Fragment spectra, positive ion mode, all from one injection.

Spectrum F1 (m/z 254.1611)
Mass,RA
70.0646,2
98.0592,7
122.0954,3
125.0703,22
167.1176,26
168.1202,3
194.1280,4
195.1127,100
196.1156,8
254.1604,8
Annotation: Tentatively Verpacamide A, NC(N)=NCCCC1NC(=O)C2CCCN2C1=O or a related isomer (C11H19N5O2, [M+H]+). Likely class: Carboxylic acids and derivatives. (p = 0.68). Eluted at 0.4 min.
Possible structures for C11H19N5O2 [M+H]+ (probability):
  Verpacamide A, NC(N)=NCCCC1NC(=O)C2CCCN2C1=O: 68%
  none of these: 32%
Peak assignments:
  254.1604 = C11H20N5O2+ (precursor)
  195.1127 = C10H15N2O2+ (CH5N3 lost)
  167.1176 = C9H15N2O+ (C2H5N3O lost)
  125.0703 = C6H9N2O+ (C5H11N3O lost)
  98.0592 = C5H8NO+ (C6H12N4O lost)

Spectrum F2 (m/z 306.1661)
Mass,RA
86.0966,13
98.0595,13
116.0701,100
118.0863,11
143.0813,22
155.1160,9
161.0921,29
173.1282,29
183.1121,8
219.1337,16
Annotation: Tentatively Ser-Thr-Val, CC(C)C(NC(=O)C(NC(=O)C(N)CO)C(C)O)C(=O)O or a related isomer (C12H23N3O6, [M+H]+). (p = 0.51). Eluted at 0.4 min.
Possible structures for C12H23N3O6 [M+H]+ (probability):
  Ser-Thr-Val, CC(C)C(NC(=O)C(NC(=O)C(N)CO)C(C)O)C(=O)O: 41%
  none of these: 59%
Peak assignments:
  219.1337 = C9H19N2O4+ (C3H5NO2 lost)
  183.1121 = C9H15N2O2+ (C3H9NO4 lost)
  173.1282 = C8H17N2O2+ (C4H7NO4 lost)
  161.0921 = C6H13N2O3+ (C6H11NO3 lost)
  155.1160 = C8H15N2O+ (C4H9NO5 lost)
  143.0813 = C6H11N2O2+ (C6H13NO4 lost)
  118.0863 = C5H12NO2+ (C7H12N2O4 lost)
  116.0701 = C5H10NO2+ (C7H14N2O4 lost)
  98.0595 = C5H8NO+
  86.0966 = C5H12N+

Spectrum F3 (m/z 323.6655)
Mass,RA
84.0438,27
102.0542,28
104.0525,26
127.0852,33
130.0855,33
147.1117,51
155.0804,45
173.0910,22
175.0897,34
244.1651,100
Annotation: Fragments with one fitting formula: 102.0542 C4H8NO2+. Eluted at 0.5 min.

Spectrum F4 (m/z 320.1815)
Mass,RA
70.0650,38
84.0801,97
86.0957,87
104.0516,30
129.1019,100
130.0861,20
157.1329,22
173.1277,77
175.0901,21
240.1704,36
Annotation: Ion C13H26N3O6+, likely [M+H]+ of C13H25N3O6; structure open. This scan alone may not settle the call. (p = 0.92). Eluted at 0.6 min.
Possible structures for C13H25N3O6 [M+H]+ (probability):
  Ser-Ile-Thr, CCC(C)C(NC(=O)C(N)CO)C(=O)NC(C(=O)O)C(C)O: 24%
  Ser-Leu-Thr, CC(C)CC(NC(=O)C(N)CO)C(=O)NC(C(=O)O)C(C)O: 9%
  none of these: 67%
Peak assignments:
  240.1704 = C12H22N3O2+ (CH4O4 lost)
  173.1277 = C8H17N2O2+ (C5H9NO4 lost)
  157.1329 = C8H17N2O+ (C5H9NO5 lost)
  130.0861 = C6H12NO2+ (C7H14N2O4 lost)
  129.1019 = C6H13N2O+ (C7H13NO5 lost)
  86.0957 = C5H12N+
  84.0801 = C5H10N+
  70.0650 = C4H8N+

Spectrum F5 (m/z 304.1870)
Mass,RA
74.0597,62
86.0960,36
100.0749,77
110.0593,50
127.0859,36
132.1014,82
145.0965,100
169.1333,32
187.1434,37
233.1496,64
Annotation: Ion C13H26N3O5+, likely [M+H]+ of C13H25N3O5; structure open. This scan alone may not settle the call. (p = 0.90). Eluted at 1.1 min.
Possible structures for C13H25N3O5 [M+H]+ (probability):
  Ala-Thr-Leu, CC(C)CC(NC(=O)C(NC(=O)C(C)N)C(C)O)C(=O)O: 14%
  Ala-Thr-Ile, CCC(C)C(NC(=O)C(NC(=O)C(C)N)C(C)O)C(=O)O: 5%
  none of these: 81%
Peak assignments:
  233.1496 = C10H21N2O4+ (C3H5NO lost)
  187.1434 = C9H19N2O2+ (C4H7NO3 lost)
  169.1333 = C9H17N2O+ (C4H9NO4 lost)
  145.0965 = C6H13N2O2+ (C7H13NO3 lost)
  132.1014 = C6H14NO2+ (C7H12N2O3 lost)
  127.0859 = C6H11N2O+ (C7H15NO4 lost)
  110.0593 = C6H8NO+ (C7H18N2O4 lost)
  100.0749 = C5H10NO+
  86.0960 = C5H12N+
  74.0597 = C3H8NO+

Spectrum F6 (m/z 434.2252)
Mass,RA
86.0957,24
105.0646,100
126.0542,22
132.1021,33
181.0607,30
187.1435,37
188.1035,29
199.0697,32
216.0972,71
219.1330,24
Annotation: Ion C17H32N5O8+, likely [M+H]+ of C17H31N5O8; structure open. Likely class: Polypeptides. (p = 0.88). Eluted at 0.9 min.
Peak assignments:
  219.1330 = C9H19N2O4+
  216.0972 = C8H14N3O4+
  188.1035 = C7H14N3O3+
  187.1435 = C9H19N2O2+
  181.0607 = C8H9N2O3+
  132.1021 = C6H14NO2+
  126.0542 = C6H8NO2+
  86.0957 = C5H12N+

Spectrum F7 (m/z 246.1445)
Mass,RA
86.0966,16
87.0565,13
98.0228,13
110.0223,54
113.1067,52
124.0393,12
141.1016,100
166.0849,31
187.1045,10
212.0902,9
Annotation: Tentatively Asn-Leu, CC(C)CC(NC(=O)C(N)CC(N)=O)C(=O)O or a related isomer (C10H19N3O4, [M+H]+). (p = 0.65). Eluted at 0.6 min.
Possible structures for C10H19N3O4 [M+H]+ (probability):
  Asn-Leu, CC(C)CC(NC(=O)C(N)CC(N)=O)C(=O)O: 65%
  Asparaginyl-Isoleucine, CCC(C)C(NC(=O)C(N)CC(N)=O)C(=O)O: 4%
  none of these: 31%
Peak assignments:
  166.0849 = C9H12NO2+ (CH8N2O2 lost)
  141.1016 = C7H13N2O+ (C3H7NO3 lost)
  124.0393 = C6H6NO2+ (C4H14N2O2 lost)
  113.1067 = C6H13N2+ (C4H7NO4 lost)
  110.0223 = C5H4NO2+ (C5H16N2O2 lost)
  98.0228 = C4H4NO2+ (C6H16N2O2 lost)
  87.0565 = C3H7N2O+ (C7H13NO3 lost)
  86.0966 = C5H12N+ (C5H8N2O4 lost)

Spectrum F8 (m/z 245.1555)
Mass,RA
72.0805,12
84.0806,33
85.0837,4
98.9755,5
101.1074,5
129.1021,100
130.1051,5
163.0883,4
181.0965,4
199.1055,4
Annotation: Fragments with one fitting formula: 72.0805 C4H10N+. Eluted at 0.5 min.

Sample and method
Sample origin: Mus musculus
MS platform: impact
Study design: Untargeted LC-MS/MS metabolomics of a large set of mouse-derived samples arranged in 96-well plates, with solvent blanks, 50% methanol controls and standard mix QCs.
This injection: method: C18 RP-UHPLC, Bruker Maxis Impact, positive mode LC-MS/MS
